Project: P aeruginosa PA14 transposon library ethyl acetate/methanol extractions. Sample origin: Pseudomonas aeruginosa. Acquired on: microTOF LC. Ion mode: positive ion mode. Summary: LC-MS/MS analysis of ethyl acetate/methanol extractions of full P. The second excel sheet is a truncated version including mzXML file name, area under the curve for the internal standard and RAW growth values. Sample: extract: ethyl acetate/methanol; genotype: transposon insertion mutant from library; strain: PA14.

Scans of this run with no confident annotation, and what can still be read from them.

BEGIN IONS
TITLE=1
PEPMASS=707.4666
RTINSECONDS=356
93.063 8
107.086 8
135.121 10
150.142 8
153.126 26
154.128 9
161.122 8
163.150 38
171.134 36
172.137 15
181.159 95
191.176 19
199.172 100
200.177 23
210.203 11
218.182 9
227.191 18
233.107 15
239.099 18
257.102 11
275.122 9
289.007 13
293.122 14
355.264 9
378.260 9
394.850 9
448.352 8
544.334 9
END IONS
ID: Ion formula probably C36H67O13+. A better scan would help confirm this. Some main peaks are unassigned, so the spectrum may be mixed.

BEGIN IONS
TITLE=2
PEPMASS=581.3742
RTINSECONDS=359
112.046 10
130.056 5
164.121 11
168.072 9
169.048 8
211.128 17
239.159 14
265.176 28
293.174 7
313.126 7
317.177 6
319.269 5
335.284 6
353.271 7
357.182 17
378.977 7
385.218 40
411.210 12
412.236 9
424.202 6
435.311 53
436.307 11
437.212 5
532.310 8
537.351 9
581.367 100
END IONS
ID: Ion C30H54NaO9+, likely [M+Na]+ of C30H54O9; structure open. A better scan would help confirm this.
Fragment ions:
- 581.367: C30H54NaO9+ (precursor)
- 437.212: C21H34NaO8+
- 353.271: C21H37O4+
- 317.177: C19H25O4+
- 265.176: C14H26NaO3+
- 239.159: C12H24NaO3+
- 211.128: C10H20NaO3+
Candidates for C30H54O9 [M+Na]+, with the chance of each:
- CCCCCCCC=CC(CC(=O)O)OC(=O)CC(CCCCCCCCC)OC1OC(C)C(O)C(O)C1O (in silico) 0.08
- CCCCCCC=CCCCC(CC(=O)OC(CCCCCCC)CC(=O)O)OC1OC(C)C(O)C(O)C1O 0.03
- not listed 0.89

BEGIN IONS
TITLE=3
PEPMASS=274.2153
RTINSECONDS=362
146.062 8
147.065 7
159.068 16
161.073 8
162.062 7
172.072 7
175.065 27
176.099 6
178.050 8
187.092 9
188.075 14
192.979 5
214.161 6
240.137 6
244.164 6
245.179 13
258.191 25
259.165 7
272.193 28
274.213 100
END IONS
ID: Ion formula probably C18H28NO+. A better scan would help confirm this.

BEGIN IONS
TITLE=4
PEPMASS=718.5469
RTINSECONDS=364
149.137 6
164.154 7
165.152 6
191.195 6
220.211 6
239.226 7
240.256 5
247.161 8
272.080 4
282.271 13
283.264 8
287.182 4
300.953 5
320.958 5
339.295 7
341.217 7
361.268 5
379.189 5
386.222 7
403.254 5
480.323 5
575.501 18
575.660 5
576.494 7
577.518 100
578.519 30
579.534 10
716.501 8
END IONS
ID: Ion formula probably C39H77NO8P+. Likely class: Glycerophospholipids. A better scan would help confirm this.
Fragment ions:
- 579.534: C37H71O4+
- 577.518: C37H69O4+
- 283.264: C18H35O2+

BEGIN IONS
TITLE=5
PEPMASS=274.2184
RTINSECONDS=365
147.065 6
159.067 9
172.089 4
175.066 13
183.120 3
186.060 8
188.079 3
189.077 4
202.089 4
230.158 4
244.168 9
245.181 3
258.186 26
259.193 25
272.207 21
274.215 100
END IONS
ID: Ion formula probably C18H28NO+. A better scan would help confirm this.

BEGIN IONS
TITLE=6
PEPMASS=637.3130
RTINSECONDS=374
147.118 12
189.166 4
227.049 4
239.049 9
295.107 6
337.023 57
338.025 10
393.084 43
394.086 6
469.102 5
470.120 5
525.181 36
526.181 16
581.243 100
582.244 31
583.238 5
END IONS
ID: Ion formula probably C33H51O8P2+.
Fragment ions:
- 581.243: C29H43O8P2+
- 525.181: C25H35O8P2+
- 393.084: C15H23O8P2+
- 147.118: C11H15+
Candidates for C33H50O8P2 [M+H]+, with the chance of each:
- CC(C)(C)c1ccc(OP2(=O)OCC3(CO2)COP(=O)(Oc2ccc(C(C)(C)C)cc2C(C)(C)C)OC3)c(C(C)(C)C)c1 0.47
- not listed 0.53

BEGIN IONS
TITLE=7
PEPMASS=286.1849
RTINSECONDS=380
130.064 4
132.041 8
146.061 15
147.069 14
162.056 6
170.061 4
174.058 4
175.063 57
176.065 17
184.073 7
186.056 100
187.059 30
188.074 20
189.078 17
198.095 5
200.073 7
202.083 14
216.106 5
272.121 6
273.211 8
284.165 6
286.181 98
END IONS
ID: Probably not a sample metabolite as such: calcium adduct ion, CaC15H29NNa+.

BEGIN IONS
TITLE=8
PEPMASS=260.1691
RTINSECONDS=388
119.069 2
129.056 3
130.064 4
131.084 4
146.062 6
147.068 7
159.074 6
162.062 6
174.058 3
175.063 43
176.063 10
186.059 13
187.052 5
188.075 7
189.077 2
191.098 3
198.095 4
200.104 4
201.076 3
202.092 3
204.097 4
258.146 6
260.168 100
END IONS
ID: Probably not a sample metabolite as such: calcium adduct ion, CaC15H26N+. A better scan would help confirm this.

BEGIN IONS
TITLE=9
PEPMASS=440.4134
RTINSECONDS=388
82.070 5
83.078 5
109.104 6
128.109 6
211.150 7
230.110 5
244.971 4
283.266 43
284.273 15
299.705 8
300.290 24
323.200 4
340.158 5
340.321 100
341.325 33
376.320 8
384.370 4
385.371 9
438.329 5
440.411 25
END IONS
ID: Ion C27H54NO3+, likely [M+H]+ of C27H53NO3; structure open.
Fragment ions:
- 440.411: C27H54NO3+ (precursor)
- 340.321: C21H42NO2+
- 300.290: C18H38NO2+
- 283.266: C18H35O2+
- 128.109: C7H14NO+
Candidates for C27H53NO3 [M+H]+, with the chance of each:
- CCCCCCCCCCCCCCCC(=O)OCCN1C(C)(C)CC(O)CC1(C)C (in silico) 0.22
- not listed 0.78

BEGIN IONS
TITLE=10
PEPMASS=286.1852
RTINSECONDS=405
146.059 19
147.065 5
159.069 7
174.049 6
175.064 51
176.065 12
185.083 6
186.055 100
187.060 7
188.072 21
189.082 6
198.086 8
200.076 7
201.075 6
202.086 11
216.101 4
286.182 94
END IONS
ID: Probably not a sample metabolite as such: calcium adduct ion, CaC17H28N+.

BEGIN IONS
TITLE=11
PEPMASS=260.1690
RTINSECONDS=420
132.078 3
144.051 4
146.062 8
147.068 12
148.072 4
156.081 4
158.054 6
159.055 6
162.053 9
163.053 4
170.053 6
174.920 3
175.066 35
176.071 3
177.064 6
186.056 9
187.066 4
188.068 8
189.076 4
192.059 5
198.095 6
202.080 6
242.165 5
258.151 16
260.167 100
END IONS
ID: Probably not a sample metabolite as such: calcium adduct ion, CaC15H26N+. A better scan would help confirm this.

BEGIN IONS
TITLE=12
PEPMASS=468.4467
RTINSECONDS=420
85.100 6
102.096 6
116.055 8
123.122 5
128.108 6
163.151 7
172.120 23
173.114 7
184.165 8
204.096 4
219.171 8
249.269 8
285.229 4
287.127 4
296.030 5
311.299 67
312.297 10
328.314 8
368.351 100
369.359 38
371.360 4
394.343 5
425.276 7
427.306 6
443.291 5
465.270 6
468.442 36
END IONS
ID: Ion formula probably C29H58NO3+. A better scan would help confirm this.
Fragment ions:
- 468.442: C29H58NO3+ (precursor)
- 368.351: C23H46NO2+
- 128.108: C7H14NO+
- 85.100: C6H13+

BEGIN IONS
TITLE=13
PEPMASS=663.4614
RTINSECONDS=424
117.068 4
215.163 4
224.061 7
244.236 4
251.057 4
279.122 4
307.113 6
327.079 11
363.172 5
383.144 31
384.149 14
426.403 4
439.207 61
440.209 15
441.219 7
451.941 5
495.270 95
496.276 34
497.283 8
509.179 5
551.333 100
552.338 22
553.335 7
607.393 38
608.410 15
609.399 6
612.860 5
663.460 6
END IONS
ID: Likely Tris(2,4-di-tert-butylphenyl)phosphate, CC(C)(C)c1ccc(OP(=O)(Oc2ccc(C(C)(C)C)cc2C(C)(C)C)Oc2ccc(C(C)(C)C)cc2C(C)(C)C)c(C(C)(C)C)c1 (C42H63O4P, [M+H]+). Likely class: Organic phosphoric acids and derivatives.
Fragment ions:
- 663.460: C42H64O4P+ (precursor)
- 607.393: C38H56O4P+
- 551.333: C34H48O4P+
- 497.283: C30H42O4P+
- 495.270: C30H40O4P+
- 441.219: C26H34O4P+
- 439.207: C26H32O4P+
- 383.144: C22H24O4P+
- 307.113: C23H15O+
- 117.068: C9H9+
Candidates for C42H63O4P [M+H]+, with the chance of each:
- Tris(2,4-di-tert-butylphenyl)phosphate, CC(C)(C)c1ccc(OP(=O)(Oc2ccc(C(C)(C)C)cc2C(C)(C)C)Oc2ccc(C(C)(C)C)cc2C(C)(C)C)c(C(C)(C)C)c1 0.81
- not listed 0.19

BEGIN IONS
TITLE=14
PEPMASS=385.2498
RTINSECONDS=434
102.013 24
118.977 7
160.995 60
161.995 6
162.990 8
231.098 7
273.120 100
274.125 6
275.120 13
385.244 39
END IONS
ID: Ion C19H37N4S2+, likely [M+H]+ of C19H36N4S2; structure open.
Fragment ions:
- 385.244: C19H37N4S2+ (precursor)
- 273.120: C11H21N4S2+
- 231.098: C10H19N2S2+
Candidates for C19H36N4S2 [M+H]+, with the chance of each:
- 6-(dioctylamino)-1H-1,3,5-triazine-2,4-dithione, CCCCCCCCN(CCCCCCCC)c1nc(=S)[nH]c(=S)[nH]1 0.10
- 6-[bis(2-ethylhexyl)amino]-1H-1,3,5-triazine-2,4-dithione, CCCCC(CC)CN(CC(CC)CCCC)c1nc(=S)[nH]c(=S)[nH]1 0.06
- not listed 0.84

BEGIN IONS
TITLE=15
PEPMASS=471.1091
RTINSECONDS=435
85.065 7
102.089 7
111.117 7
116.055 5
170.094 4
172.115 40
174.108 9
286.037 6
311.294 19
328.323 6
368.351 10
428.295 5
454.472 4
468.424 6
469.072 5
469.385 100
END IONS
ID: Ion formula probably C26H16N4NaO4+. This ion alone may not settle the call. Some main peaks are unassigned, so the spectrum may be mixed.

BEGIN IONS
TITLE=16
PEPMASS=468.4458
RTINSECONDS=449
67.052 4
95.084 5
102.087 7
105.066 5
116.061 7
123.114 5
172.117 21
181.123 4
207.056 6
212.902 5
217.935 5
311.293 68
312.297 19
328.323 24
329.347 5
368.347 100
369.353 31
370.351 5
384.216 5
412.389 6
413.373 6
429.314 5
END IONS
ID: Tentatively CCCCCCCCCCCCCCCCCC(=O)OCCN1C(C)(C)CC(O)CC1(C)C or a related isomer (C29H57NO3, [M+H]+).
Fragment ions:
- 328.323: C20H42NO2+
- 311.293: C20H39O2+
- 181.123: C11H17O2+
- 95.084: C7H11+
Candidates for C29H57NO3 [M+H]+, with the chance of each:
- CCCCCCCCCCCCCCCCCC(=O)OCCN1C(C)(C)CC(O)CC1(C)C 0.60
- not listed 0.40

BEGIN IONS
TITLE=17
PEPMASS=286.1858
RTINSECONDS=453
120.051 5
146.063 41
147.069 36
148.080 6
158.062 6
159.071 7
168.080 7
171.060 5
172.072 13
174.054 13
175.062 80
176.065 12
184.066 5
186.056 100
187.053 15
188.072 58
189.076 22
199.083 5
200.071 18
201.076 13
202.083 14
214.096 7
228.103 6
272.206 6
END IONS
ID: Probably not a sample metabolite as such: calcium adduct ion, CaC15H29NNa+.

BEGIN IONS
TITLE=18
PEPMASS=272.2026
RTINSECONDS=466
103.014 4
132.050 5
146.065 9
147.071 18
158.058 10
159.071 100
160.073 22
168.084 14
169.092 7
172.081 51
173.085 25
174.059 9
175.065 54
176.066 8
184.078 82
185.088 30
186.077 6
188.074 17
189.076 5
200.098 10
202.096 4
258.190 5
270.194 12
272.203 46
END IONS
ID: Ion formula probably C18H26NO+. A better scan would help confirm this. Some main peaks are unassigned, so the spectrum may be mixed.

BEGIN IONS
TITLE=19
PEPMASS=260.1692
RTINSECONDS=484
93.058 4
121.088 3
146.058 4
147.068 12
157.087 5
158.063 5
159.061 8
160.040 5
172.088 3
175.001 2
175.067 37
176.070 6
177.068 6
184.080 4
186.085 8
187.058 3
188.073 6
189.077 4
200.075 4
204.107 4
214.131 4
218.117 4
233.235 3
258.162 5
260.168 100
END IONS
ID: Probably not a sample metabolite as such: calcium adduct ion, CaC15H26N+. A better scan would help confirm this.
